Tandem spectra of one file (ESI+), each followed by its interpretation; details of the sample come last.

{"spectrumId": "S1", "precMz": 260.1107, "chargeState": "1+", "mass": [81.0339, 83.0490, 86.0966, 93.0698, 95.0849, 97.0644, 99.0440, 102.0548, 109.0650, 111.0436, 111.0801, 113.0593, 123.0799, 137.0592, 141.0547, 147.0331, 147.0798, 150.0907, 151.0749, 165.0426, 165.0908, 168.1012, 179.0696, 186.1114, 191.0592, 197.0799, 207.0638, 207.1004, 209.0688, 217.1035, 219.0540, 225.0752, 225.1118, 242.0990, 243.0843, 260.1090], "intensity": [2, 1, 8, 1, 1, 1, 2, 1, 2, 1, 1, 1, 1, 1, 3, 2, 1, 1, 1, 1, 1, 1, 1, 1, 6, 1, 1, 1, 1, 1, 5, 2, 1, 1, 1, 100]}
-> Ion C9H19NNaO6+, likely [M+Na]+ of C9H19NO6; structure open. This ion alone may not settle the call. (p = 0.85). tR 2.3 min.
Peak assignments: 81.0339 C5H5O+; 83.0490 C5H7O+; 86.0966 C5H12N+; 93.0698 C7H9+; 95.0849 C7H11+; 97.0644 C6H9O+; 99.0440 C5H7O2+; 102.0548 C4H8NO2+; 109.0650 C7H9O+; 111.0436 C6H7O2+; 111.0801 C7H11O+; 113.0593 C6H9O2+; 137.0592 C8H9O2+; 141.0547 C7H9O3+; 168.1012 C9H14NO2+ (H5NaO4 lost); 242.0990 C9H17NNaO5+ (H2O lost); 243.0843 C9H16NaO6+ (NH3 lost); 260.1090 C9H19NNaO6+ precursor

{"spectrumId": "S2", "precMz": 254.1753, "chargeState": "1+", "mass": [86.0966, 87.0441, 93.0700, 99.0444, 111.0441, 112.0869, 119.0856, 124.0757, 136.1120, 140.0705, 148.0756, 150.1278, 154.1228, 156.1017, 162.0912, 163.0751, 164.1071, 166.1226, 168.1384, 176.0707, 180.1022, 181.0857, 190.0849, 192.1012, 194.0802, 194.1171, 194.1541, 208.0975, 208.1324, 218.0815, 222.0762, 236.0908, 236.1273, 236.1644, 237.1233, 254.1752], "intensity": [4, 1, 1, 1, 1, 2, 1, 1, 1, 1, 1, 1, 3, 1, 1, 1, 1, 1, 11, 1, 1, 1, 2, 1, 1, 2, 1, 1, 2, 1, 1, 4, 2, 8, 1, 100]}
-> Best ion formula, uncertain: C14H24NO3+. (p = 0.89). tR 2.4 min.
Peak assignments: 86.0966 C5H12N+; 87.0441 C4H7O2+; 93.0700 C7H9+; 99.0444 C5H7O2+; 111.0441 C6H7O2+; 119.0856 C9H11+; 124.0757 C7H10NO+; 136.1120 C9H14N+; 140.0705 C7H10NO2+; 150.1278 C10H16N+; 154.1228 C9H16NO+; 156.1017 C8H14NO2+ (C6H10O lost); 164.1071 C10H14NO+ (C4H10O2 lost); 166.1226 C10H16NO+ (C4H8O2 lost); 168.1384 C10H18NO+ (C4H6O2 lost); 180.1022 C10H14NO2+ (C4H10O lost); 181.0857 C10H13O3+ (C4H11N lost); 192.1012 C11H14NO2+ (C3H10O lost); 194.1171 C11H16NO2+ (C3H8O lost); 194.1541 C12H20NO+ (C2H4O2 lost); 208.1324 C12H18NO2+ (C2H6O lost); 236.1644 C14H22NO2+ (H2O lost); 254.1752 C14H24NO3+ precursor

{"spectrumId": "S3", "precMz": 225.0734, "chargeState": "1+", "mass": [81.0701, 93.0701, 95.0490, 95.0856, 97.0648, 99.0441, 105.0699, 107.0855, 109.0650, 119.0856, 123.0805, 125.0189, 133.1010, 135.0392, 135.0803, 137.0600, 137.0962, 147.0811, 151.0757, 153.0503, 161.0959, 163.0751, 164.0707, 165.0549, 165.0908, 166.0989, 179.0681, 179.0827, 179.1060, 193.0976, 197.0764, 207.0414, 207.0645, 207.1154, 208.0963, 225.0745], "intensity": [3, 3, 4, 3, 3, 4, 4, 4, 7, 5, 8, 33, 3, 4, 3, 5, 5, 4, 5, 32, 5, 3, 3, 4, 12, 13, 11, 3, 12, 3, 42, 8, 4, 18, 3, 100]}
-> Best ion formula, uncertain: C9H14NaO5+. A better scan would help confirm this. tR 2.4 min.

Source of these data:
Source given for the study: environmental samples
Mass spectrometer: Q Exactive
Preparation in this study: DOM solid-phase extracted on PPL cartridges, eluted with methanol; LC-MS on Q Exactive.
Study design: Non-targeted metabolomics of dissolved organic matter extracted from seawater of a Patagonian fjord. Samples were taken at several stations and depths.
Extract: PPL solid-phase extraction, methanol
Material: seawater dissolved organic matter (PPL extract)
Setting: water depth 2 m
Study: DOM - Patagonia Fjord
Tags: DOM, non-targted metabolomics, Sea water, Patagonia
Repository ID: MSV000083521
